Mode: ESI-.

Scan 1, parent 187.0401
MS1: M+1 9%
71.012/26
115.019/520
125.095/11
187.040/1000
Ranked ion formulas (unconfirmed): C11H7O3- (62% of fragment height). The first would be C11H8O3 as [M-H]-. Retention 4.6 min. CE 35.

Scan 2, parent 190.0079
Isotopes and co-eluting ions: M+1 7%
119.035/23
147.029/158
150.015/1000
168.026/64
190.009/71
Ranked ion formulas (unconfirmed): C7H9ClNOS- (44% of fragment height). Retention 4.6 min. CE 35.

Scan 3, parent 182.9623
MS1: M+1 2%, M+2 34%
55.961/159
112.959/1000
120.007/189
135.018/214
Likely inorganic or metal-containing ion. Confidence 0.65. Retention 4.8 min. CE 35.

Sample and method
Organism: Homo sapiens
Instrument: Thermo Q Exactive Orbitrap
Study design: Primary NK cells from human blood and mouse spleen were profiled by metabolomics either freshly isolated or after 3 days of IL-2/IL-15 culture. The design compares naive and cytokine-activated NK cells.
This injection: material: primary NK cells from blood; treatment: IL-2 and IL-15 stimulation; time: day 3
Title: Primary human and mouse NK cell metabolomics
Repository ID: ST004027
